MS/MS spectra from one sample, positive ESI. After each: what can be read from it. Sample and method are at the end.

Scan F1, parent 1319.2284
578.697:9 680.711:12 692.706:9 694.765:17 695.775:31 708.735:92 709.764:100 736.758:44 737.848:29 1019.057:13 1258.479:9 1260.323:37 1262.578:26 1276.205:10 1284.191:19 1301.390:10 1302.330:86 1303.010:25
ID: Tentative composition C90H160NO4+. Another ion of the same compound would help confirm this. Much of the strong signal is not assigned to this ion. It comes off at 73.3 min.

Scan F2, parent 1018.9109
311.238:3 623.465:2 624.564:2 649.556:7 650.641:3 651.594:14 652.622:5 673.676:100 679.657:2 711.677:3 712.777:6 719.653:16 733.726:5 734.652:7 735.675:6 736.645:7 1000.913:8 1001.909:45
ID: Tentative composition C67H120NO5+. (p = 0.58). It comes off at 73.3 min.
Peak assignments: 1001.909 = C67H119NO4+• | 733.726 = C52H93O+ | 719.653 = C46H87O5+ | 652.622 = C41H82NO4+ | 651.594 = C41H79O5+ | 649.556 = C44H73O3+

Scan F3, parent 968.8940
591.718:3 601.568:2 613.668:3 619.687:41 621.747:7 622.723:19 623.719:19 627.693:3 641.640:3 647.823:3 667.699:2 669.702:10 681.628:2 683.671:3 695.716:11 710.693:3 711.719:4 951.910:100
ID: Tentative composition C63H118NO5+. This scan alone may not settle the call. It comes off at 73.3 min.

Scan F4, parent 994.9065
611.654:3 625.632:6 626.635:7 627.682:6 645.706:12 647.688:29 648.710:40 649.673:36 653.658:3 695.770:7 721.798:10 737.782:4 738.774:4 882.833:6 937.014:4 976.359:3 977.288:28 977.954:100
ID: Tentative composition C65H118NO5+. The selected precursor is its M+2 isotope peak. It comes off at 73.3 min.

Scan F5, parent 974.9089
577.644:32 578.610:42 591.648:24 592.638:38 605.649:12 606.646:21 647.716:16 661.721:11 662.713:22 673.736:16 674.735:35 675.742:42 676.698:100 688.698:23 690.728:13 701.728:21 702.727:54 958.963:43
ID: Tentative composition C62H120NO6+. It comes off at 73.4 min.

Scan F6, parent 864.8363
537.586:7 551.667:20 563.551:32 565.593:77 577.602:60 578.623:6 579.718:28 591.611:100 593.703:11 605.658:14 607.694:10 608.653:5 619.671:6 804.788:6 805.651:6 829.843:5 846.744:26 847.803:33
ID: Tentative composition C55H110NO5+. It comes off at 73.4 min.

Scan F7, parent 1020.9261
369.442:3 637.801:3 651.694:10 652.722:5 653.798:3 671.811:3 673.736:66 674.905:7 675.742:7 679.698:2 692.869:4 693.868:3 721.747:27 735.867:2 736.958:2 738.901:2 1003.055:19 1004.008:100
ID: Tentative composition C67H122NO5+. This scan alone may not settle the call. It comes off at 73.4 min.

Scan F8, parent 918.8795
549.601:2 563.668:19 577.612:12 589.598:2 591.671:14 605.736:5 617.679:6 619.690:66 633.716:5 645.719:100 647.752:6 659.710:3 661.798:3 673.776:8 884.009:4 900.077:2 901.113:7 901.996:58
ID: Tentative composition C59H116NO5+. This scan alone may not settle the call. It comes off at 73.4 min.

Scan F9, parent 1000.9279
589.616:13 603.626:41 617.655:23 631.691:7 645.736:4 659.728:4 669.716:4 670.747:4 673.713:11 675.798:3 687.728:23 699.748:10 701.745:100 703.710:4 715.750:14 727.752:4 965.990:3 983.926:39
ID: Ion formula C64H122NO6+; adduct and structure open. This scan alone may not settle the call. It comes off at 73.4 min.

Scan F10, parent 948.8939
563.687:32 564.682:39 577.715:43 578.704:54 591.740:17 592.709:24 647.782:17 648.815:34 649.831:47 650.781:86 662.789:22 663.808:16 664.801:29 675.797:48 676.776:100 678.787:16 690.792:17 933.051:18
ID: Tentative composition C60H118NO6+. It comes off at 73.5 min.

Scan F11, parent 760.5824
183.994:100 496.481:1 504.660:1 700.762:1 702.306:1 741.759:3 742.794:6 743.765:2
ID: Likely the lipid PC 34:1 (C42H82NO8P, [M+H]+). (p = 0.74). It comes off at 73.5 min.

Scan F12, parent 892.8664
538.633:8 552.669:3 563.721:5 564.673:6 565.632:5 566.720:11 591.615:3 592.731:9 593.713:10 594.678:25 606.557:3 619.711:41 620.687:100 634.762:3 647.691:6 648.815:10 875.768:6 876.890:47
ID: Tentative composition C57H114NO5+. It comes off at 73.5 min.

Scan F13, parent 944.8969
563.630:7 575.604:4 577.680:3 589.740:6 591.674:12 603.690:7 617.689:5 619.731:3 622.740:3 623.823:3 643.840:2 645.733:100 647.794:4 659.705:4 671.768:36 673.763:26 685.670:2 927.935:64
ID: Tentative composition C61H118NO5+. This scan alone may not settle the call. It comes off at 73.5 min.

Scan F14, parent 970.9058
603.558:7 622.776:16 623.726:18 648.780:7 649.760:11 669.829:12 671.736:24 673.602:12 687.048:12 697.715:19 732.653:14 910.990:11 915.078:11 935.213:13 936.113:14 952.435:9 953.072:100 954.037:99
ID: Tentative composition C63H118NO5+. The selected precursor is its M+2 isotope peak. It comes off at 73.6 min.

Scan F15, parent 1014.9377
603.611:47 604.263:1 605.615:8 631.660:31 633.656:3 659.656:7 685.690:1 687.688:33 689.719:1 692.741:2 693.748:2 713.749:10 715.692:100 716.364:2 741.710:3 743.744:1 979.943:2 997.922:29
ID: Ion formula C65H124NO6+; adduct and structure open. This scan alone may not settle the call. It comes off at 73.6 min.

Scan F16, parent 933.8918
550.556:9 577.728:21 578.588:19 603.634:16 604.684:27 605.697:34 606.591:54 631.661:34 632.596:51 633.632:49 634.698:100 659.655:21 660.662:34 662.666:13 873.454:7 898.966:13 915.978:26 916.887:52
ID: Tentative composition C59H117N2O5+. This scan alone may not settle the call. (p = 0.75). It comes off at 73.6 min.
Peak assignments: 660.662 = C44H86NO2+ | 633.632 = C41H81N2O2+ | 632.596 = C41H78NO3+ | 605.697 = C43H89+ | 578.588 = C38H76NO2+ | 550.556 = C36H72NO2+

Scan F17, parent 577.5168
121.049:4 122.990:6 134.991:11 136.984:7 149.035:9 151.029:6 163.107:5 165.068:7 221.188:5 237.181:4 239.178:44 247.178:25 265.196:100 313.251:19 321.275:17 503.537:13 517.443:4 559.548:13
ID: Tentative composition C37H69O4+. This scan alone may not settle the call. It comes off at 73.6 min.

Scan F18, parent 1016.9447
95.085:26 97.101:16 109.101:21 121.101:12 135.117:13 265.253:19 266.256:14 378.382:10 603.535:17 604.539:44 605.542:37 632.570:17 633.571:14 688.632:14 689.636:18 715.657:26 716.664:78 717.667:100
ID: Tentative composition C65H124NO6+. The selected precursor is its M+2 isotope peak. It comes off at 73.7 min.

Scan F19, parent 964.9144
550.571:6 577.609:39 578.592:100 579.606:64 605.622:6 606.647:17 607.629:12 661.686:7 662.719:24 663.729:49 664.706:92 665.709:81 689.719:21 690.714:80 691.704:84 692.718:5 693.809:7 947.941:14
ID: Tentative composition C61H120NO6+. The selected precursor is its M+2 isotope peak. It comes off at 73.8 min.

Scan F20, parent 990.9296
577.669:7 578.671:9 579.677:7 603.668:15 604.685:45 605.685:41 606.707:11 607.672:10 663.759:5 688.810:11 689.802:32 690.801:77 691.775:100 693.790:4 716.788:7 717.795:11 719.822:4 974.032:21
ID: Tentative composition C63H122NO6+. The selected precursor is its M+2 isotope peak. It comes off at 73.8 min.

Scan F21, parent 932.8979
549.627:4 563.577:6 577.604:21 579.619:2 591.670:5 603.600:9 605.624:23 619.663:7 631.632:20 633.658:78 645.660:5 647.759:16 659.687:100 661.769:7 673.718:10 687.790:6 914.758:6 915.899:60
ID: Likely formula C60H117NO5 ([M+H]+, ion C60H118NO5+). It comes off at 73.8 min.

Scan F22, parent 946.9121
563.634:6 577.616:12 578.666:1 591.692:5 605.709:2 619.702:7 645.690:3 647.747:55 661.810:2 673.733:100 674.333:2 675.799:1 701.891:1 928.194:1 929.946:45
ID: Tentative composition C61H120NO5+. This scan alone may not settle the call. It comes off at 73.9 min.

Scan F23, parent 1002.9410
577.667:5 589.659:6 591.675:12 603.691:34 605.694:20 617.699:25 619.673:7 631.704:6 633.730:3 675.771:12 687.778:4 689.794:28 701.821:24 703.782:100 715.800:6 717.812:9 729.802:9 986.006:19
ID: Tentative composition C64H124NO6+. It comes off at 74.0 min.

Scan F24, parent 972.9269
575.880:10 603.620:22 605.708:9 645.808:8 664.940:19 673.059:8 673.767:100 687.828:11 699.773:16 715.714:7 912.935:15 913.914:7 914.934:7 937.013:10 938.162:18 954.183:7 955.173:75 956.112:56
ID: Tentative composition C63H122NO5+. This scan alone may not settle the call. It comes off at 74.0 min.

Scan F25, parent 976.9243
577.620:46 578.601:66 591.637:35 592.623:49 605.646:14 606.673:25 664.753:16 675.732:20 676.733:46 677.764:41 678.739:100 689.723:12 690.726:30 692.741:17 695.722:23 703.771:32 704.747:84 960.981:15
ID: Tentative composition C62H122NO6+. It comes off at 74.0 min.

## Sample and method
Source: Homo sapiens
Mass spectrometer: LTQ Orbitrap Velos
Method: lipidomics, positive mode
Time: 0 hours
Material: Calu-3 2B4 cells
Treatment: icMERS-CoV infection
Study: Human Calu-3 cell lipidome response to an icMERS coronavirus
